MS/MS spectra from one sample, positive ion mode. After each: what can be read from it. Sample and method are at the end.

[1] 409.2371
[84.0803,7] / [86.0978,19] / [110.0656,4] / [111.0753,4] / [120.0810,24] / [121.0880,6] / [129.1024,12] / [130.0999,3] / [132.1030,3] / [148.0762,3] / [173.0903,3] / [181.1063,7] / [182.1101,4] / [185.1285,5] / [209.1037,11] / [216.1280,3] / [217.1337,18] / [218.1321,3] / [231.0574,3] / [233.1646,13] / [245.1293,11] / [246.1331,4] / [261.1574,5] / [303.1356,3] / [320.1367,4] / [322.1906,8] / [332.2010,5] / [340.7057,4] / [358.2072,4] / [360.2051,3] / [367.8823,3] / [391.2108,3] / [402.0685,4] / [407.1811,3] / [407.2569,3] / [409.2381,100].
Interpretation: Fragments with one fitting formula: 129.1024 C6H13N2O+, 120.0810 C8H10N+, 84.0803 C5H10N+. Often a marker: 120.0810 (phenylalanine immonium), 84.0803 (lysine or pipecolate immonium); isomers are possible. Eluted at 176 s.

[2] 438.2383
[91.0545,3] [C7H7+ benzyl/tropylium] / [119.0482,6] [C8H7O+] / [129.1000,3] / [130.1117,5] / [135.0925,3] [C8H11N2+] / [147.0432,43] [C9H7O2+ coumaroyl acylium] / [148.0888,3] / [172.1424,4] / [173.1281,5] [C8H17N2O2+] / [187.1045,6] / [201.0564,5] / [203.1174,4] [C12H15N2O+] / [204.1001,25] / [205.1063,5] / [217.0696,3] / [218.1177,3] [C13H16NO2+] / [221.1288,8] [C12H17N2O2+] / [275.1693,7] / [291.0654,4] / [292.1653,3] [C15H22N3O3+] / [292.2029,36] [C18H28O3+•] / [293.2100,6] / [323.0916,5] / [337.6567,3] / [348.1362,4] / [349.1239,4] / [352.1236,3] / [365.1624,3] / [419.1801,5] / [422.2086,3] / [429.1490,4] / [431.0823,4] / [432.2448,3] / [436.2254,23] / [436.7011,3] / [438.2379,100] [precursor].
Interpretation: [M+H]+ of C25H31N3O4, probably Dicoumaroyl Spermidine, O=C(C=Cc1ccc(O)cc1)NCCCCNCCCNC(=O)C=Cc1ccc(O)cc1. Estimated probability 0.79. Eluted at 174 s.
Chance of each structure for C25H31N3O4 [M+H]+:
Dicoumaroyl Spermidine, O=C(C=Cc1ccc(O)cc1)NCCCCNCCCNC(=O)C=Cc1ccc(O)cc1 79%
none of these 21%

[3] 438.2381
[86.0967,4] [C5H12N+] / [119.0479,12] [C6H5N3+•] / [129.1086,4] / [139.0890,3] / [147.0438,47] [C9H7O2+] / [173.1266,11] / [183.1179,3] / [201.0579,11] / [201.1254,11] [C12H15N3+•] / [202.0770,3] / [203.1144,4] / [204.0195,3] / [204.1028,45] / [205.1025,9] / [221.1276,9] [C12H17N2O2+] / [226.0521,4] / [229.1203,3] / [245.1196,5] [C18H15N+•] / [256.0573,6] / [274.1880,6] / [275.1740,7] [C16H23N2O2+] / [291.0748,4] / [292.2008,45] [C16H26N3O2+] / [293.2112,3] / [298.1104,7] / [309.0303,3] / [323.0935,17] / [338.1832,3] / [369.1623,4] / [371.1973,3] [C21H27N2O4+ (loss of C4H5N)] / [375.0936,3] / [417.2471,3] / [422.1576,10] / [423.1694,5] / [428.7441,4] / [438.2360,100] [precursor].
Interpretation: [M+H]+ of C25H31N3O4; best candidate, uncertain: Dicoumaroyl Spermidine, O=C(C=Cc1ccc(O)cc1)NCCCCNCCCNC(=O)C=Cc1ccc(O)cc1. Estimated probability 0.50. Eluted at 171 s.
Chance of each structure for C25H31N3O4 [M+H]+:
Dicoumaroyl Spermidine, O=C(C=Cc1ccc(O)cc1)NCCCCNCCCNC(=O)C=Cc1ccc(O)cc1 50%
O=C1CC(c2ccc(O)cc2)NCCCN(C(=O)C=Cc2ccc(O)cc2)CCCCN1 18%
none of these 32%

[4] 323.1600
[124.0756,12] [C7H10NO+] / [136.0759,13] [C8H10NO+] / [164.0704,36] [C9H10NO2+] / [182.0814,100] [C9H12NO3+] / [183.0855,9] / [323.1562,5] [precursor].
Interpretation: Best ion formula, uncertain: C16H23N2O5+. Estimated probability 0.51. Eluted at 165 s.

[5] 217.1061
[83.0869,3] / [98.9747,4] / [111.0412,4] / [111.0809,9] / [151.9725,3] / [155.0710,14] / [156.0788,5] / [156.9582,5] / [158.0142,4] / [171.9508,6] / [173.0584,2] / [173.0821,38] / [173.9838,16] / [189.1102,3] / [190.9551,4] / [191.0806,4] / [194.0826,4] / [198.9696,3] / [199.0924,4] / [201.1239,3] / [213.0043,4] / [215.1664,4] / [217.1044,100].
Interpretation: Ion formula C9H14N4NaO+; adduct and structure open. This scan alone may not settle the call. Eluted at 167 s.

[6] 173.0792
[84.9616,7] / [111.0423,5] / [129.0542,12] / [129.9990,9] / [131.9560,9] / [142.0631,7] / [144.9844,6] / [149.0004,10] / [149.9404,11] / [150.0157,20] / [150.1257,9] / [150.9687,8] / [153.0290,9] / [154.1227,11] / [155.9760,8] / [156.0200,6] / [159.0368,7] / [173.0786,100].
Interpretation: Best ion formula, uncertain: C7H10N4Na+. Possibly formed in the source. Eluted at 167 s.

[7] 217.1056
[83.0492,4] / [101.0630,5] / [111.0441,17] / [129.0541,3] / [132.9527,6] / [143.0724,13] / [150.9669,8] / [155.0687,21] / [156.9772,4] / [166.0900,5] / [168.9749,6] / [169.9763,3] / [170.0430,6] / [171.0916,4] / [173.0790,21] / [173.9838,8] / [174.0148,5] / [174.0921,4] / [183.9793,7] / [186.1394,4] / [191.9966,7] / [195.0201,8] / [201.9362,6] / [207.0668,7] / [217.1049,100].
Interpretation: Best ion formula, uncertain: C9H14N4NaO+. Eluted at 169 s.

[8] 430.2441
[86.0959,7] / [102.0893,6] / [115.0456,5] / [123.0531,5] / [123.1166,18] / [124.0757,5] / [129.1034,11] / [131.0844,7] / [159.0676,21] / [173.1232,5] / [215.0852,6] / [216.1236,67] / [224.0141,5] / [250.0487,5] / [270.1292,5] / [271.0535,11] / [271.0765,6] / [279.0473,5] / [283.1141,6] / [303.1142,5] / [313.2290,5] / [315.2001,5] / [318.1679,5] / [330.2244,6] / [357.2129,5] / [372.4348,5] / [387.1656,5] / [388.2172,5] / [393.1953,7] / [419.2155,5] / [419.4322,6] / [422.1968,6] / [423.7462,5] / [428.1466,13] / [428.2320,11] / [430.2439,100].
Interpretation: Fragments with one fitting formula: 124.0757 C7H10NO+, 123.1166 C9H15+, 86.0959 C5H12N+. Eluted at 181 s.

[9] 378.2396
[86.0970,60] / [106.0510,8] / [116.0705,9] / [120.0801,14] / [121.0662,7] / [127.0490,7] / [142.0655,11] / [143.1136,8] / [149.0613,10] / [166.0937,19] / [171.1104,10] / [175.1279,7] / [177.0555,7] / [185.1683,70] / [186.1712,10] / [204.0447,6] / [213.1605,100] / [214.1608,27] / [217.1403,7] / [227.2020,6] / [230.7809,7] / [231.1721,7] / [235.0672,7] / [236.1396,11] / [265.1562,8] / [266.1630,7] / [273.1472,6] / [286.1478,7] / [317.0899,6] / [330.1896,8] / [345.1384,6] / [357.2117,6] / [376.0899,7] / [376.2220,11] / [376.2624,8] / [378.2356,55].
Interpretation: Fragments with one fitting formula: 142.0655 C10H8N+, 120.0801 C8H10N+, 116.0705 C5H10NO2+. Eluted at 179 s.

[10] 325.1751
[83.0866,24] / [84.0813,5] [C5H10N+] / [105.0697,5] [C8H9+] / [114.0336,5] / [126.0904,100] [C7H12NO+] / [127.0935,13] / [136.0749,13] [C8H10NO+] / [143.0962,5] / [145.0489,5] [C6H9O4+] / [164.0688,13] / [165.0566,12] [C12H7N+•] / [167.0727,5] / [182.0813,5] [C9H12NO3+] / [183.0752,6] [C8H11N2O3+] / [200.0922,15] [C9H14NO4+] / [202.1062,10] [C9H16NO4+] / [205.0335,5] / [208.0572,5] / [208.0972,6] [C11H14NO3+] / [211.0944,5] / [227.1812,5] / [228.0506,8] / [232.1985,5] / [241.1473,6] / [246.0168,5] / [256.8230,6] / [259.1789,6] / [305.1449,7] / [307.1880,8] / [307.6652,5] / [308.1477,10] [C16H22NO5+ (loss of NH3)] / [317.6628,5] / [323.1224,5] / [323.1955,18] / [323.2502,7] / [325.1750,61] [precursor].
Interpretation: Likely formula C16H24N2O5 ([M+H]+, ion C16H25N2O5+). This scan alone may not settle the call. Estimated probability 0.71. Eluted at 171 s.

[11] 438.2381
[86.0954,3] [C5H12N+] / [116.0713,2] [C5H10NO2+] / [119.0488,3] [C8H7O+] / [129.1010,4] / [132.0670,2] / [147.0436,36] [C9H7O2+ coumaroyl acylium] / [148.0501,2] [C7H6N3O+] / [173.1235,2] / [201.0543,2] [C12H9O3+] / [201.1227,4] [C9H17N2O3+] / [203.1180,2] [C12H15N2O+] / [204.1006,31] [C12H14NO2+] / [205.1043,3] / [216.1336,2] [C9H18N3O3+] / [221.1279,3] [C12H17N2O2+] / [229.1203,2] / [229.1534,2] [C11H21N2O3+] / [274.1878,3] / [275.1718,9] / [292.2006,28] [C16H26N3O2+] / [293.2084,5] [C16H27N3O2+•] / [316.1494,3] / [323.0912,2] / [367.1667,3] / [421.2162,2] / [422.1689,2] / [436.2196,2] / [436.6844,2] / [438.2385,100] [precursor].
Interpretation: [M+H]+ of C25H31N3O4, probably Dicoumaroyl Spermidine, O=C(C=Cc1ccc(O)cc1)NCCCCNCCCNC(=O)C=Cc1ccc(O)cc1. Estimated probability 0.75. Eluted at 172 s.
Chance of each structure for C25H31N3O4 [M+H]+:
Dicoumaroyl Spermidine, O=C(C=Cc1ccc(O)cc1)NCCCCNCCCNC(=O)C=Cc1ccc(O)cc1 75%
O=C1CC(c2ccc(O)cc2)NCCCN(C(=O)C=Cc2ccc(O)cc2)CCCCN1 7%
none of these 18%

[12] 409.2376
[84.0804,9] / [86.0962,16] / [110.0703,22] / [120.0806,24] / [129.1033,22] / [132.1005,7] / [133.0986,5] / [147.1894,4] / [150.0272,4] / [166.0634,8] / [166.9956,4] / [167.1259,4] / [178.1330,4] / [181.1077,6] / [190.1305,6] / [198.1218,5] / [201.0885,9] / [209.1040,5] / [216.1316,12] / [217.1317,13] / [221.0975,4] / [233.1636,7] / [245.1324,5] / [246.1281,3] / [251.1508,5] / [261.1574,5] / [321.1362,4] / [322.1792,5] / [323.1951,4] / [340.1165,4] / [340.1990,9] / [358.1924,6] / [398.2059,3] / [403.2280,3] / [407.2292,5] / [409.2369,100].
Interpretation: Fragments with one fitting formula: 120.0806 C8H10N+, 86.0962 C5H12N+, 84.0804 C5H10N+. Often a marker: 120.0806 (phenylalanine immonium), 86.0962 (leucine or isoleucine immonium), 84.0804 (lysine or pipecolate immonium); isomers are possible. Eluted at 177 s.

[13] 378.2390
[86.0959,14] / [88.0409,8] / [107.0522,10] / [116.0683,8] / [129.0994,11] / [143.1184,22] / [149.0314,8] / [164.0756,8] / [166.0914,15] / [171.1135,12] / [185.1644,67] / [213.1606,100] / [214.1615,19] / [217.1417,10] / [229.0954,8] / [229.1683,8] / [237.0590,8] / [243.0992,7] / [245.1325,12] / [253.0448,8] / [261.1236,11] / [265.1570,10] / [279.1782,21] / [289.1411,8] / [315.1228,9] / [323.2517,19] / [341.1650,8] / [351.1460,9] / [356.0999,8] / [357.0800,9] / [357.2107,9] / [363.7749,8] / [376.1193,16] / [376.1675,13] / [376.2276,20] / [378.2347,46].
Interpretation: Best ion formula, uncertain: C20H32N3O4+. Eluted at 178 s.

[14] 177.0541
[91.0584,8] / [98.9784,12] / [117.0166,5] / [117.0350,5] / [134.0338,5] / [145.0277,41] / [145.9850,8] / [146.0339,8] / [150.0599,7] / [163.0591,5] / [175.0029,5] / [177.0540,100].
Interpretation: Likely formula C10H8O3 ([M+H]+, ion C10H9O3+). Eluted at 173 s.

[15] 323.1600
[124.0748,10] [C7H10NO+] / [136.0756,11] [C8H10NO+] / [164.0714,42] / [165.0738,4] / [182.0810,100] [C9H12NO3+] / [183.0838,6] / [323.1582,8] [precursor].
Interpretation: Best ion formula, uncertain: C16H23N2O5+. The call may need more than this one scan. Estimated probability 0.66. Eluted at 166 s.

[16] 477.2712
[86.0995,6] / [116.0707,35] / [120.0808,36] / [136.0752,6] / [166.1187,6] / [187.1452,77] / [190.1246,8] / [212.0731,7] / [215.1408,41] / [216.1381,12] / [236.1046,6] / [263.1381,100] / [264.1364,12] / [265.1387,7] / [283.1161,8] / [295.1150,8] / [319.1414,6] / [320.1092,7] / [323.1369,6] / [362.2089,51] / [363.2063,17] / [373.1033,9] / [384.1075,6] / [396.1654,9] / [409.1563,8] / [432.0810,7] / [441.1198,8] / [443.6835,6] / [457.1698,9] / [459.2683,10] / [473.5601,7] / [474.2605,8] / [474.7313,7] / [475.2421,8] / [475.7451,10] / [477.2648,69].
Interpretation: Fragments with one fitting formula: 136.0752 C8H10NO+, 120.0808 C8H10N+, 116.0707 C5H10NO2+. Often a marker: 120.0808 (phenylalanine immonium); isomers are possible. Eluted at 182 s.

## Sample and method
Source: Mus musculus
MS platform: maXis
Project: CalTech murine model autism study
Keywords: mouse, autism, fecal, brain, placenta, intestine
